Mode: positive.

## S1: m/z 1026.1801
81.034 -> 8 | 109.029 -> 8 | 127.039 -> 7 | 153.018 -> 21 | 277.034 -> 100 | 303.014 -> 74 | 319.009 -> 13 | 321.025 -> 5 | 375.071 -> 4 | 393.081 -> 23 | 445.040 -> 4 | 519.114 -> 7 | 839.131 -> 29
Best ion formula, uncertain: C45H40NO27+. RT = 5.0 min.
Peak formulas, by exact mass: 81.034 C5H5O+; 109.029 C6H5O2+; 127.039 C6H7O3+; 153.018 C7H5O4+; 277.034 C13H9O7+; 321.025 C14H9O9+; 375.071 C18H15O9+; 393.081 C18H17O10+; 445.040 C20H13O12+; 519.114 C24H23O13+; 839.131 C38H31O22+

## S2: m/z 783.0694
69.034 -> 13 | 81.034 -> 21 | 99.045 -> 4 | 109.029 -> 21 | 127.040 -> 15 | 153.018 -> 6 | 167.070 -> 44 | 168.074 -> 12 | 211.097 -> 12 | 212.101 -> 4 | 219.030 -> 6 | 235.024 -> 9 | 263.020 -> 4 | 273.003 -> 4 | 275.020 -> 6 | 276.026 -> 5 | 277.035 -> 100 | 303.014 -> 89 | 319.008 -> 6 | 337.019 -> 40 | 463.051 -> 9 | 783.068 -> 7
Likely formula C34H22O22 ([M+H]+, ion C34H23O22+). RT = 5.1 min.
Peak formulas, by exact mass: 69.034 C4H5O+; 81.034 C5H5O+; 99.045 C5H7O2+; 109.029 C6H5O2+; 127.040 C6H7O3+; 153.018 C7H5O4+; 219.030 C11H7O5+; 235.024 C11H7O6+; 263.020 C12H7O7+; 275.020 C13H7O7+; 277.035 C13H9O7+; 337.019 C14H9O10+; 463.051 C20H15O13+; 783.068 C34H23O22+ precursor

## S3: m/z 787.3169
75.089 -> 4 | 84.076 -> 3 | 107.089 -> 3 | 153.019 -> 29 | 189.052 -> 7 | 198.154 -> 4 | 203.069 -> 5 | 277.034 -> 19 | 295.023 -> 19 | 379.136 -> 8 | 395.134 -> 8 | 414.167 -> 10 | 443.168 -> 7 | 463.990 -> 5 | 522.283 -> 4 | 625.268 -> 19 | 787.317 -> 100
Best ion formula, uncertain: C38H52NaO16+. This scan alone may not settle the call. RT = 5.1 min.
Peak formulas, by exact mass: 153.019 C7H5O4+; 189.052 C9H10NaO3+; 203.069 C10H12NaO3+; 277.034 C13H9O7+; 379.136 C17H24NaO8+; 443.168 C22H28NaO8+; 787.317 C38H52NaO16+ precursor

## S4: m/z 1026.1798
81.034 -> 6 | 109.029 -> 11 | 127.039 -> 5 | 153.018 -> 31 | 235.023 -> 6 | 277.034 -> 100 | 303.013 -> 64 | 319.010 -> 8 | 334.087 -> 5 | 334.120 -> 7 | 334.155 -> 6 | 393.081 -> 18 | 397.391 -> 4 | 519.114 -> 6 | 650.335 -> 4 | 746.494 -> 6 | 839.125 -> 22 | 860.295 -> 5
Best ion formula, uncertain: C45H40NO27+. RT = 5.0 min.
Peak formulas, by exact mass: 81.034 C5H5O+; 109.029 C6H5O2+; 127.039 C6H7O3+; 153.018 C7H5O4+; 235.023 C11H7O6+; 277.034 C13H9O7+; 334.087 C23H12NO2+; 393.081 C18H17O10+; 519.114 C24H23O13+

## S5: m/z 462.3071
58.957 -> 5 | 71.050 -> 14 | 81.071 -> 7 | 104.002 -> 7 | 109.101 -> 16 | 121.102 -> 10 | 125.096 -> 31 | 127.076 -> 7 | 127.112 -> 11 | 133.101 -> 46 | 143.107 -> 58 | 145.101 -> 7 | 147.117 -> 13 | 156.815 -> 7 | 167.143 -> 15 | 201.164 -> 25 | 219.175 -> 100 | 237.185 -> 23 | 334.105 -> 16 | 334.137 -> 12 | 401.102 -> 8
Likely formula C23H40O8 ([M+NH4]+, ion C23H44NO8+). RT = 5.0 min.
Peak formulas, by exact mass: 71.050 C4H7O+; 81.071 C6H9+; 109.101 C8H13+; 121.102 C9H13+; 125.096 C8H13O+; 127.076 C7H11O2+; 127.112 C8H15O+; 133.101 C10H13+; 143.107 C8H15O2+; 145.101 C11H13+; 147.117 C11H15+; 167.143 C11H19O+; 201.164 C15H21+; 219.175 C15H23O+; 237.185 C15H25O2+

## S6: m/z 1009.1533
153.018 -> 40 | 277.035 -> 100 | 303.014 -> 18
Best ion formula, uncertain: C45H37O27+. This ion alone may not settle the call. RT = 5.0 min.
Peak formulas, by exact mass: 153.018 C7H5O4+; 277.035 C13H9O7+

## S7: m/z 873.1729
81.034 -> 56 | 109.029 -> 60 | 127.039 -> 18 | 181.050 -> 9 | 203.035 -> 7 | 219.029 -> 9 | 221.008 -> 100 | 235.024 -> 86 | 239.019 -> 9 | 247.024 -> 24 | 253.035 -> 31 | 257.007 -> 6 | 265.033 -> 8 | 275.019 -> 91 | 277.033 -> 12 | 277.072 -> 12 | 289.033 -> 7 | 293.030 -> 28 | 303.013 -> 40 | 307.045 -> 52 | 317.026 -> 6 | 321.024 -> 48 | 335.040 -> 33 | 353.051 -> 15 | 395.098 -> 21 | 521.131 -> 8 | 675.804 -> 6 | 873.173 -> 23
Low-mass fragments fit 127.039 C6H7O3+, 109.029 C6H5O2+, 81.034 C5H5O+. RT = 5.0 min

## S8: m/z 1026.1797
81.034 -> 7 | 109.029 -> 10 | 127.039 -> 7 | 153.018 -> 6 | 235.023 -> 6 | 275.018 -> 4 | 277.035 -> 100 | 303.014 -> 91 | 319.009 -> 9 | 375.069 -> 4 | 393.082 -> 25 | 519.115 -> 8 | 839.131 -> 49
Best ion formula, uncertain: C45H40NO27+. RT = 5.0 min.
Peak formulas, by exact mass: 81.034 C5H5O+; 109.029 C6H5O2+; 127.039 C6H7O3+; 153.018 C7H5O4+; 235.023 C11H7O6+; 275.018 C13H7O7+; 277.035 C13H9O7+; 393.082 C18H17O10+; 839.131 C38H31O22+

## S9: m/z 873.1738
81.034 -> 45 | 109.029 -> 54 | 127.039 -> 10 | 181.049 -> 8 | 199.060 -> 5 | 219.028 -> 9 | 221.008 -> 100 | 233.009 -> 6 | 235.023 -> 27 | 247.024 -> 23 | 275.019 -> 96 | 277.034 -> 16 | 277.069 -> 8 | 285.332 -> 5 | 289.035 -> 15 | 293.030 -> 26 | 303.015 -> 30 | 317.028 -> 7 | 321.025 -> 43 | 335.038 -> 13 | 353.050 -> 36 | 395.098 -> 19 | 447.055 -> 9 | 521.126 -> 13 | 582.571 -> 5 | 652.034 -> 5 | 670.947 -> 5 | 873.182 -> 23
Low-mass fragments fit 127.039 C6H7O3+, 109.029 C6H5O2+, 81.034 C5H5O+. RT = 4.9 min

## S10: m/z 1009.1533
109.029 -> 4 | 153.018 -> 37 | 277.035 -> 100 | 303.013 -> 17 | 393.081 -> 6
Best ion formula, uncertain: C45H37O27+. This ion alone may not settle the call. RT = 5.0 min.
Peak formulas, by exact mass: 109.029 C6H5O2+; 153.018 C7H5O4+; 277.035 C13H9O7+; 393.081 C18H17O10+

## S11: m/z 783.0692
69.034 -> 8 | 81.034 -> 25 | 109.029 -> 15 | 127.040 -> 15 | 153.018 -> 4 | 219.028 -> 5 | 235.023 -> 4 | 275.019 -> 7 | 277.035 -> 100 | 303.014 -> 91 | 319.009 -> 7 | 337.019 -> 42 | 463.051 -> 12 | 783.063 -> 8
Likely formula C34H22O22 ([M+H]+, ion C34H23O22+). RT = 5.0 min.
Peak formulas, by exact mass: 69.034 C4H5O+; 81.034 C5H5O+; 109.029 C6H5O2+; 127.040 C6H7O3+; 153.018 C7H5O4+; 219.028 C11H7O5+; 275.019 C13H7O7+; 277.035 C13H9O7+; 337.019 C14H9O10+; 463.051 C20H15O13+; 783.063 C34H23O22+ precursor

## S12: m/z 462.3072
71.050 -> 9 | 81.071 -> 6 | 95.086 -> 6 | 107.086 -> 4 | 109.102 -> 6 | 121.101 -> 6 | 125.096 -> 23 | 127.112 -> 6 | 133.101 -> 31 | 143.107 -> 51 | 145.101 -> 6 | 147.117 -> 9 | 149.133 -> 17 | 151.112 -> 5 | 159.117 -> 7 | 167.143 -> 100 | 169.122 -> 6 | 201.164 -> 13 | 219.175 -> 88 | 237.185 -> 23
Likely formula C23H40O8 ([M+NH4]+, ion C23H44NO8+). RT = 5.1 min.
Peak formulas, by exact mass: 71.050 C4H7O+; 81.071 C6H9+; 95.086 C7H11+; 107.086 C8H11+; 109.102 C8H13+; 121.101 C9H13+; 125.096 C8H13O+; 127.112 C8H15O+; 133.101 C10H13+; 143.107 C8H15O2+; 145.101 C11H13+; 147.117 C11H15+; 149.133 C11H17+; 151.112 C10H15O+; 159.117 C12H15+; 167.143 C11H19O+; 169.122 C10H17O2+; 201.164 C15H21+; 219.175 C15H23O+; 237.185 C15H25O2+

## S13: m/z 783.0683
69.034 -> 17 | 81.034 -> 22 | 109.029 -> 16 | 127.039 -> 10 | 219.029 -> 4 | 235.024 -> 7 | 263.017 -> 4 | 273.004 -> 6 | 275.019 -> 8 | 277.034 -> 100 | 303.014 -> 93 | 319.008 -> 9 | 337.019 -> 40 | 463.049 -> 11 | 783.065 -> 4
Likely formula C34H22O22 ([M+H]+, ion C34H23O22+). RT = 5.0 min.
Peak formulas, by exact mass: 69.034 C4H5O+; 81.034 C5H5O+; 109.029 C6H5O2+; 127.039 C6H7O3+; 219.029 C11H7O5+; 235.024 C11H7O6+; 275.019 C13H7O7+; 277.034 C13H9O7+; 337.019 C14H9O10+; 463.049 C20H15O13+; 783.065 C34H23O22+ precursor

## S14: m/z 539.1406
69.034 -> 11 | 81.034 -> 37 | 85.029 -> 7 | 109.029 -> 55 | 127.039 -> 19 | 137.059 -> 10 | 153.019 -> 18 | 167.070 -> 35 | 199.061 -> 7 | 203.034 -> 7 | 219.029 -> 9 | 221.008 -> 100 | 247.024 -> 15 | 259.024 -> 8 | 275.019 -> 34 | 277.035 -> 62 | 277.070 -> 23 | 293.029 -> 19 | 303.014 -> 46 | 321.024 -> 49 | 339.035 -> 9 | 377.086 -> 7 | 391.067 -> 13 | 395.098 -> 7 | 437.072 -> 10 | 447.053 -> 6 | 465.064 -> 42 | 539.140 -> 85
Candidate ion formulas, none certain: C24H27O14+, score 0.88. The first would be C24H26O14 as [M+H]+. Assuming C24H27O14+: main product ions: 437.072 C19H17O12+, 395.098 C18H19O10+, 391.067 C18H15O10+, 377.086 C18H17O9+, 339.035 C14H11O10+, 321.024 C14H9O9+, 293.029 C13H9O8+, 277.070 C14H13O6+, 277.035 C13H9O7+, 275.019 C13H7O7+, 259.024 C13H7O6+, 247.024 C12H7O6+, 219.029 C11H7O5+, 203.034 C11H7O4+, 199.061 C9H11O5+, 167.070 C9H11O3+, 153.019 C7H5O4+, 137.059 C8H9O2+, 127.039 C6H7O3+, 109.029 C6H5O2+, 85.029 C4H5O2+, 81.034 C5H5O+, 69.034 C4H5O+. RT = 5.0 min

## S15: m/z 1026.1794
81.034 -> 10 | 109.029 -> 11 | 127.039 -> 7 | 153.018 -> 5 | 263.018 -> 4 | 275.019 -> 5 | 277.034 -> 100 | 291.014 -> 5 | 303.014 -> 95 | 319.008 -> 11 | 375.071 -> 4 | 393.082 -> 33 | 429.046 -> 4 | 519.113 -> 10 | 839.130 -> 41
Best ion formula, uncertain: C45H40NO27+. RT = 5.0 min.
Peak formulas, by exact mass: 81.034 C5H5O+; 109.029 C6H5O2+; 127.039 C6H7O3+; 153.018 C7H5O4+; 263.018 C12H7O7+; 275.019 C13H7O7+; 277.034 C13H9O7+; 291.014 C13H7O8+; 375.071 C18H15O9+; 393.082 C18H17O10+; 429.046 C20H13O11+; 519.113 C24H23O13+; 839.130 C38H31O22+

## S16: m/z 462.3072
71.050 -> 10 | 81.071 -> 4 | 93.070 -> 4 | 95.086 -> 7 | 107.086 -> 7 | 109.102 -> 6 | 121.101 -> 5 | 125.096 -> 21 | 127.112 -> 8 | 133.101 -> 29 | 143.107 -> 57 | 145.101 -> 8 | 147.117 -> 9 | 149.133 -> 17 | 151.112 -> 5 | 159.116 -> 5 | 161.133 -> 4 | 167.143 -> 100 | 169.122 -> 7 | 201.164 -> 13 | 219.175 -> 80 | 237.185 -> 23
Likely formula C23H40O8 ([M+NH4]+, ion C23H44NO8+). RT = 5.1 min.
Peak formulas, by exact mass: 71.050 C4H7O+; 81.071 C6H9+; 93.070 C7H9+; 95.086 C7H11+; 107.086 C8H11+; 109.102 C8H13+; 121.101 C9H13+; 125.096 C8H13O+; 127.112 C8H15O+; 133.101 C10H13+; 143.107 C8H15O2+; 145.101 C11H13+; 147.117 C11H15+; 149.133 C11H17+; 151.112 C10H15O+; 159.116 C12H15+; 161.133 C12H17+; 167.143 C11H19O+; 169.122 C10H17O2+; 201.164 C15H21+; 219.175 C15H23O+; 237.185 C15H25O2+

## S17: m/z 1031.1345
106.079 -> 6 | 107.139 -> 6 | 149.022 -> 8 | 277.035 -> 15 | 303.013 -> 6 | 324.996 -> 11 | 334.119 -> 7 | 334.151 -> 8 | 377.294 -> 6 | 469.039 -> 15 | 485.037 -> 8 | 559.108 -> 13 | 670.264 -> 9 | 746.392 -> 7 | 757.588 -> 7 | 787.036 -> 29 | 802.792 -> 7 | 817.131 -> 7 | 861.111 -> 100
Best ion formula, uncertain: C45H36NaO27+. This ion alone may not settle the call. RT = 5.0 min.
Peak formulas, by exact mass: 149.022 C6H6NaO3+; 277.035 C13H9O7+; 787.036 C34H20NaO21+

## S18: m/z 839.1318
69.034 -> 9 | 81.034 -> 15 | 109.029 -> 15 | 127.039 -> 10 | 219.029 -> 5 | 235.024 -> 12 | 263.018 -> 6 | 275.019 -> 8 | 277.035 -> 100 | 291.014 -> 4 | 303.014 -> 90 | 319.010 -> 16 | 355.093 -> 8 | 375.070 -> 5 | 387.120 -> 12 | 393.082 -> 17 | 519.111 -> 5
Likely formula C38H30O22 ([M+H]+, ion C38H31O22+). Class: Tannins. RT = 5.1 min.
Peak formulas, by exact mass: 69.034 C4H5O+; 81.034 C5H5O+; 109.029 C6H5O2+; 127.039 C6H7O3+; 219.029 C11H7O5+; 235.024 C11H7O6+; 263.018 C12H7O7+; 275.019 C13H7O7+; 277.035 C13H9O7+; 291.014 C13H7O8+; 375.070 C18H15O9+; 393.082 C18H17O10+; 519.111 C24H23O13+

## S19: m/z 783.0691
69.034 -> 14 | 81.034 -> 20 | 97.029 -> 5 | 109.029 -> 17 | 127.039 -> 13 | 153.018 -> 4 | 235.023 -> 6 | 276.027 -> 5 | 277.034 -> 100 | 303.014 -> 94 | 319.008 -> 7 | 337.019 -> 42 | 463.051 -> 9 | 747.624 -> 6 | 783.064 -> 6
Likely formula C34H22O22 ([M+H]+, ion C34H23O22+). RT = 5.0 min.
Peak formulas, by exact mass: 69.034 C4H5O+; 81.034 C5H5O+; 97.029 C5H5O2+; 109.029 C6H5O2+; 127.039 C6H7O3+; 153.018 C7H5O4+; 235.023 C11H7O6+; 277.034 C13H9O7+; 337.019 C14H9O10+; 463.051 C20H15O13+; 783.064 C34H23O22+ precursor

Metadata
Organism or sample type: Carpinus betulus
Mass spectrometer: Orbitrap Fusion
Run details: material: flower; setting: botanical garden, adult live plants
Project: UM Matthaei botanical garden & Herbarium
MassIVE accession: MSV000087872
